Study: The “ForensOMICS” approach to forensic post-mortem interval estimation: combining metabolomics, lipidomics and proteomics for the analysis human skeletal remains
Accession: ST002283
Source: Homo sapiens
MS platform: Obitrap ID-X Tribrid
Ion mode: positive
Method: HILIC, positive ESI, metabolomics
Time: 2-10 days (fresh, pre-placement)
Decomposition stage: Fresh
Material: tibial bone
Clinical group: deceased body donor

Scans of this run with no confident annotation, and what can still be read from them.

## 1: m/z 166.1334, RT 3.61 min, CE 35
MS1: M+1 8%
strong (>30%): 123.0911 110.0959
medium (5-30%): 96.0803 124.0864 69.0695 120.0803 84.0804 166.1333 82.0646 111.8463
[M+H]+ of C9H15N3, probably tetrydamine, CNc1c2c(nn1C)CCCC2. Estimated probability 0.79.
Possible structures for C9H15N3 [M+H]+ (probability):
- tetrydamine, CNc1c2c(nn1C)CCCC2: 79%
- something else: 21%
Peak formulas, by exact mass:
- m/z 69.0695 C5H9+
- m/z 82.0646 C5H8N+
- m/z 84.0804 C5H10N+
- m/z 96.0803 C6H10N+
- m/z 110.0959 C7H12N+
- m/z 120.0803 C8H10N+
- m/z 123.0911 C7H11N2+
- m/z 124.0864 C6H10N3+
- m/z 166.1333 precursor

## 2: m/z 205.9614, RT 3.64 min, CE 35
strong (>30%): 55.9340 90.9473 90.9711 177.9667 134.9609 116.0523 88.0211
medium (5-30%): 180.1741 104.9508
Likely inorganic or metal-containing ion. Estimated probability 0.80.

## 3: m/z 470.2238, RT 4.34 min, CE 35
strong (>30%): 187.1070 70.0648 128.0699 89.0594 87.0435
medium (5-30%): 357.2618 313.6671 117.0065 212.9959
No confident formula. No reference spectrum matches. The spectrum may be mixed.

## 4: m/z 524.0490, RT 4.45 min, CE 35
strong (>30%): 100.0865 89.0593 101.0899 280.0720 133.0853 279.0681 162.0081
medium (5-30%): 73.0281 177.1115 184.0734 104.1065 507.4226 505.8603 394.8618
No confident formula. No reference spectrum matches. The spectrum may be mixed.

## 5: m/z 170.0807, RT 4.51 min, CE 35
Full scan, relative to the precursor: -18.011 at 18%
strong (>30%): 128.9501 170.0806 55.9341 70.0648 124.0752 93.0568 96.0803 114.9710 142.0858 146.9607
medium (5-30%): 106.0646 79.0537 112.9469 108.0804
Tentative composition C8H12NO3+. Estimated probability 0.71.
Peak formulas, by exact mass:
- m/z 70.0648 C4H8N+
- m/z 79.0537 C6H7+
- m/z 93.0568 C6H7N+•
- m/z 96.0803 C6H10N+
- m/z 106.0646 C7H8N+
- m/z 108.0804 C7H10N+
- m/z 124.0752 C7H10NO+
- m/z 142.0858 C7H12NO2+
- m/z 170.0806 precursor

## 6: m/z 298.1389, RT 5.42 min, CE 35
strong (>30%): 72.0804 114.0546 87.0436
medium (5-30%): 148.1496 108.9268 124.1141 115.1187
Tentative composition C13H20N3O5+. Estimated probability 0.56.
Peak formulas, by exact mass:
- m/z 72.0804 C4H10N+
- m/z 87.0436 C4H7O2+
- m/z 114.0546 C5H8NO2+

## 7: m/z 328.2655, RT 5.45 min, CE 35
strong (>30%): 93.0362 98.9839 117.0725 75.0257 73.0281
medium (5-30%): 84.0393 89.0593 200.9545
No confident formula. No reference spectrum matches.

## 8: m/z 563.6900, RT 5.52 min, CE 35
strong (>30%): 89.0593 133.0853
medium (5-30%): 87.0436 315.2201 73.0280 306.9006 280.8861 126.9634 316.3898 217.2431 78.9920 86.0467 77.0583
No confident formula. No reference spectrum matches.

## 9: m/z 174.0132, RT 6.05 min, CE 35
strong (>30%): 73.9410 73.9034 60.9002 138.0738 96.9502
Likely inorganic or metal-containing ion. Estimated probability 0.65.

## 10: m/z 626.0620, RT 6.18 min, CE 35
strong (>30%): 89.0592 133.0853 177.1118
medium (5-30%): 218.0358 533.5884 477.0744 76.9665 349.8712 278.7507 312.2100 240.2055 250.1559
No confident formula. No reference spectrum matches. The spectrum may be mixed.

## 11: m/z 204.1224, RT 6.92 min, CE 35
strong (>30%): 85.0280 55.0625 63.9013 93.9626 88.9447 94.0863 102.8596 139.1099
Composition C9H18NO4+; not identified further. Some main peaks are unassigned, so the spectrum may be mixed.

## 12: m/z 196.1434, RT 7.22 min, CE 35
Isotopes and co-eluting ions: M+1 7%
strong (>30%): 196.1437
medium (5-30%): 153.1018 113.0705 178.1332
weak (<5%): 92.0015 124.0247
Likely formula C10H17N3O ([M+H]+, ion C10H18N3O+). Estimated probability 0.90.
Peak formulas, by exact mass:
- m/z 113.0705 C5H9N2O+
- m/z 153.1018 C8H13N2O+
- m/z 178.1332 C10H16N3+
- m/z 196.1437 precursor

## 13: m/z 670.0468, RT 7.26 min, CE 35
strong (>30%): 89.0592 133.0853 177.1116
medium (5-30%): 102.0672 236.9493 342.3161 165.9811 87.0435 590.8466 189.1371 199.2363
No confident formula. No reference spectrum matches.

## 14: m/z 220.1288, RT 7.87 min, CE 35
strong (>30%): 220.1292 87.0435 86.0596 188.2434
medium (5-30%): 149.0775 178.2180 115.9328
Likely formula C8H17N3O4 ([M+H]+, ion C8H18N3O4+). This scan alone may not settle the call. Estimated probability 0.93.
Possible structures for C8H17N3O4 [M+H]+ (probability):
- NC(N)=NCCCC(=O)OCC(O)CO (in silico): 17%
- NC(N)=NCCCC(=O)OC(CO)CO (in silico): 4%
- something else: 79%
Peak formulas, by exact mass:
- m/z 86.0596 C4H8NO+
- m/z 87.0435 C4H7O2+
- m/z 220.1292 precursor

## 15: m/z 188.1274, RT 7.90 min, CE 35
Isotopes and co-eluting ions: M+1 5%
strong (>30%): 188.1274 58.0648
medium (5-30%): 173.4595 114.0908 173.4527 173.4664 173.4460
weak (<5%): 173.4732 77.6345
Composition C9H18NO3+; not identified further. Estimated probability 0.99.
Peak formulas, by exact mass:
- m/z 58.0648 C3H8N+
- m/z 114.0908 C6H12NO+
- m/z 188.1274 precursor

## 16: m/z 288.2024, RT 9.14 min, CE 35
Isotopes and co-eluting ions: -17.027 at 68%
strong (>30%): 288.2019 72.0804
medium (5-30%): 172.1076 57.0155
Tentative composition C12H26N5O3+. Another ion of the same compound would help confirm this. Estimated probability 0.78.
Peak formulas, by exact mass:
- m/z 72.0804 C4H10N+
- m/z 172.1076 C7H14N3O2+
- m/z 288.2019 precursor

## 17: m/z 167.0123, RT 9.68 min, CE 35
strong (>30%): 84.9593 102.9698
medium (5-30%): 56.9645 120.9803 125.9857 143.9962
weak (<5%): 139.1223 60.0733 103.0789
Probably not a sample metabolite as such: calcium adduct ion, CaC5H7N2O2+. Estimated probability 0.75. The spectrum may be mixed.

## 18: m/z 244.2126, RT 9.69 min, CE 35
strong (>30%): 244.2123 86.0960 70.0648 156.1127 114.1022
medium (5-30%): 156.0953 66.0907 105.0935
Likely formula C11H25N5O ([M+H]+, ion C11H26N5O+). Estimated probability 0.90.
Possible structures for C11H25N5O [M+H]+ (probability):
- CC(C)CC(N)C(=O)NCCCCNC(=N)N (in silico): 7%
- CCC(C)C(N)C(=O)NCCCCNC(=N)N (in silico): 6%
- something else: 87%
Peak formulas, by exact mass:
- m/z 70.0648 C4H8N+
- m/z 86.0960 C5H12N+
- m/z 114.1022 C5H12N3+
- m/z 156.1127 C7H14N3O+
- m/z 244.2123 precursor

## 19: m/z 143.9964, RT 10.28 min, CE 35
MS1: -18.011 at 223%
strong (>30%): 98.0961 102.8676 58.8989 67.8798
Likely inorganic or metal-containing ion. Estimated probability 0.65.

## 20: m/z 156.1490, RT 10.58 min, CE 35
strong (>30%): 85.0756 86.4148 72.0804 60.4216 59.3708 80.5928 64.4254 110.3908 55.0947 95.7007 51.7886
Likely formula C8H17N3 ([M+H]+, ion C8H18N3+). Some main peaks are unassigned, so the spectrum may be mixed. The spectrum may be mixed.

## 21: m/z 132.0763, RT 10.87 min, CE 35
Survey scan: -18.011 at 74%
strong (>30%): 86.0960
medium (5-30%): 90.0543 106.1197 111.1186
Tentative composition C4H10N3O2+. Some main peaks are unassigned, so the spectrum may be mixed.

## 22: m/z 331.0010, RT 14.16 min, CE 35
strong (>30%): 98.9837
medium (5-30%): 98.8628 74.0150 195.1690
Likely inorganic or metal-containing ion. Estimated probability 0.65.
